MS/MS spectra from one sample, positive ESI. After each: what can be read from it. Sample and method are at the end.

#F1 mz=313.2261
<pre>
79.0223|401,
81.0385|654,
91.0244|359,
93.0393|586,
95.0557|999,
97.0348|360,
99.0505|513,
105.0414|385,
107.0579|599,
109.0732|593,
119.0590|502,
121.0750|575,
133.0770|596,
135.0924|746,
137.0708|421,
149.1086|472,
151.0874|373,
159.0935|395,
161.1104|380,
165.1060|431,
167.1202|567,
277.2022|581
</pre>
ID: No confident match or formula. Retention time: 327 s.

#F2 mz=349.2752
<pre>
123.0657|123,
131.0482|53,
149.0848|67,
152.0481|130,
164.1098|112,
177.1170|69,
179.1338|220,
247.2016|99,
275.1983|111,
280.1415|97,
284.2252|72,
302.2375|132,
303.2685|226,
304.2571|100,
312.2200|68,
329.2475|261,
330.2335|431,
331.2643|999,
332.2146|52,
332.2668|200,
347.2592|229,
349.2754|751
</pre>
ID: The ion is C22H37O3+. Retention time: 331 s.

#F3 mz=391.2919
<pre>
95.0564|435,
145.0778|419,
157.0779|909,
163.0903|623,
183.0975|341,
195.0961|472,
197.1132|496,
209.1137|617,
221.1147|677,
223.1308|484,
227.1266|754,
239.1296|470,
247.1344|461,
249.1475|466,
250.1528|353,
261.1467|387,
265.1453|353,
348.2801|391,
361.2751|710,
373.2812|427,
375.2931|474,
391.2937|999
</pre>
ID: Losses from the precursor: H2O to 373.2812. Retention time: 332 s.

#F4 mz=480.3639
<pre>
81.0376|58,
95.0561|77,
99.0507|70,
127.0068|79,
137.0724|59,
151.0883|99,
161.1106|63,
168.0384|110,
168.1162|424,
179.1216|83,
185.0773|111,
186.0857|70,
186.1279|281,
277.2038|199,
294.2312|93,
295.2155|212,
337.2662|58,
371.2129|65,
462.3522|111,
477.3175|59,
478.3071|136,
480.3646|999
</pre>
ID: Losses from the precursor: H2O to 462.3522. Retention time: 334 s.

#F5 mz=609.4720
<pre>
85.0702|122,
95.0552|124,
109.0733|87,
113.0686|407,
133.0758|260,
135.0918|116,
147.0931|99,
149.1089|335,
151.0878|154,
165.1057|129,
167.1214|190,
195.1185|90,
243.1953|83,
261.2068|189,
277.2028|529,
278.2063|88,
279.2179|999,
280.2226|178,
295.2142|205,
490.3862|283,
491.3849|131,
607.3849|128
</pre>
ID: By mass alone: 135.0918 C8H11N2+, 133.0758 C8H9N2+. Retention time: 337 s.

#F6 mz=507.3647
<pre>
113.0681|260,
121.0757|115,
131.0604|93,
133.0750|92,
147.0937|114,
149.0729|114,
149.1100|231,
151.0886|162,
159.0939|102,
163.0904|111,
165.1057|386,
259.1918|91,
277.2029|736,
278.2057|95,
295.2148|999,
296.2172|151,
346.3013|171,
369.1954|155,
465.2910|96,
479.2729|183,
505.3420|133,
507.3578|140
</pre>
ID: By mass alone: 131.0604 C8H7N2+, 121.0757 C7H9N2+. Retention time: 375 s.

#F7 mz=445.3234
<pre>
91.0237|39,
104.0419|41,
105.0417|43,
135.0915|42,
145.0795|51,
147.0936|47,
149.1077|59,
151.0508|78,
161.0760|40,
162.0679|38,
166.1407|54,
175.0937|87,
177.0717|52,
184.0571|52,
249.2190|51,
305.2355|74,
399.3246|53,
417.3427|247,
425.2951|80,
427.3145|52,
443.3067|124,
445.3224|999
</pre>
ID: By mass alone: 149.1077 C9H13N2+, 135.0915 C8H11N2+. Retention time: 378 s.

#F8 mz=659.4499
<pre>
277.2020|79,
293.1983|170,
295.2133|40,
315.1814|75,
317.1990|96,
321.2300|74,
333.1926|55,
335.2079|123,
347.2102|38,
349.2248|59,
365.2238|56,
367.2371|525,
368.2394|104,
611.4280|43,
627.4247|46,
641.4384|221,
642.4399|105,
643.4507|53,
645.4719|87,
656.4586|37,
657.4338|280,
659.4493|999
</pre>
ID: Losses from the precursor: H2O to 641.4384. Candidate ion formulas, none certain: C34H63N2O10+ (score 0.49, explains 86%). Retention time: 382 s.

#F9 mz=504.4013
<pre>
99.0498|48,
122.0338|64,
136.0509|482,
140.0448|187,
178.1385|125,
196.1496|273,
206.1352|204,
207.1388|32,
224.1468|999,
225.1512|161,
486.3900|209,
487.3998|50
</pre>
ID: Losses from the precursor: H2O to 486.3900. By mass alone: 140.0448 C5H6N3O2+. Retention time: 409 s.

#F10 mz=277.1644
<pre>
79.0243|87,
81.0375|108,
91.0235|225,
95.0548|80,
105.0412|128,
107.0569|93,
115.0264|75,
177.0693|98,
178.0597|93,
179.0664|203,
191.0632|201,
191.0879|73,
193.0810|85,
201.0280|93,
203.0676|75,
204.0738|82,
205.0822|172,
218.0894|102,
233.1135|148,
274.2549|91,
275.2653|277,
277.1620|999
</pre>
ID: Losses from the precursor: C3H9N to 218.0894. Retention time: 415 s.

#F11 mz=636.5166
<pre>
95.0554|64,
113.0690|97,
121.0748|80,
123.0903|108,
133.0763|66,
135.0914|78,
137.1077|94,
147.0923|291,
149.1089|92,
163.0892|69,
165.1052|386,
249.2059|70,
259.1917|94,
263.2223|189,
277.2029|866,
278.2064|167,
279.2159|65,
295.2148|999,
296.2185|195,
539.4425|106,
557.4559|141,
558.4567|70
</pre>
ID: By mass alone: 137.1077 C8H13N2+, 135.0914 C8H11N2+, 133.0763 C8H9N2+. Retention time: 439 s.

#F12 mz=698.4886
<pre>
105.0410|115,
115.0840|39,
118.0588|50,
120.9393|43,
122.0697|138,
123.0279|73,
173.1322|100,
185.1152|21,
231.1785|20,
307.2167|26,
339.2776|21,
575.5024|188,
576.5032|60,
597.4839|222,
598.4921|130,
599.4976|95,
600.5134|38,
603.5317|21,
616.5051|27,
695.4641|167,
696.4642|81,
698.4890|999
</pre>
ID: By mass alone: 173.1322 C13H17+. Retention time: 456 s.

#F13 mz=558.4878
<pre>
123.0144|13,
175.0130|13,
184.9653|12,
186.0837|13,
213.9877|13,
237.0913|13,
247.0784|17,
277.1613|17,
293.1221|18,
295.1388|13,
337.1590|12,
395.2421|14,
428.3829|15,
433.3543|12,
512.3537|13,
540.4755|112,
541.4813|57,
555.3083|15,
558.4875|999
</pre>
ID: The ion is C36H64NO3+. This scan alone may not settle the call. Retention time: 507 s.

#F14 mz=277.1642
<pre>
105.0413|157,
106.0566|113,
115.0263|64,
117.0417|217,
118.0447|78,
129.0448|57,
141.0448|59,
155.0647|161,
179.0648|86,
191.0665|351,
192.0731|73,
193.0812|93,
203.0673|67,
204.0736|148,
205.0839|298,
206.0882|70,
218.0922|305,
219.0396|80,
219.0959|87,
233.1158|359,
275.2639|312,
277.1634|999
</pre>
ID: By mass alone: 129.0448 C8H5N2+. Retention time: 519 s.

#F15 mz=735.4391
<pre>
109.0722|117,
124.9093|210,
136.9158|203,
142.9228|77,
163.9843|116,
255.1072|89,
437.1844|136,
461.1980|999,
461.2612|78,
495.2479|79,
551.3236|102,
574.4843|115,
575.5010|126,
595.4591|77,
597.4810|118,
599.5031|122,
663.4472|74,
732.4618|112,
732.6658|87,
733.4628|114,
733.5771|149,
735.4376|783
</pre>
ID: Tentative composition C39H69KO8P+. Another ion of the same compound would help confirm this. Retention time: 537 s.

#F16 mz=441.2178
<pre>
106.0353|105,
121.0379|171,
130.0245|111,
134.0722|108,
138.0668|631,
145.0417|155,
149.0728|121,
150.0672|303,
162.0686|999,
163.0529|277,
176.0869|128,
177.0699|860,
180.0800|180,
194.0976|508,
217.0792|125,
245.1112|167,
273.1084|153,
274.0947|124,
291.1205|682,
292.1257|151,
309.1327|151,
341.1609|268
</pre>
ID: No annotation. Retention time: 555 s.

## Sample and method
Sample origin: Alboleptonia adnatifolia
MS platform: impact HD
Sample: setting: wild collected, mushroom festival, rural; extract: methanol; material: mushroom fruiting body tissue
Data set: Mount Pisgah Mushrooms 2019 Samples
Tags: Mushrooms, Mount Pisgah
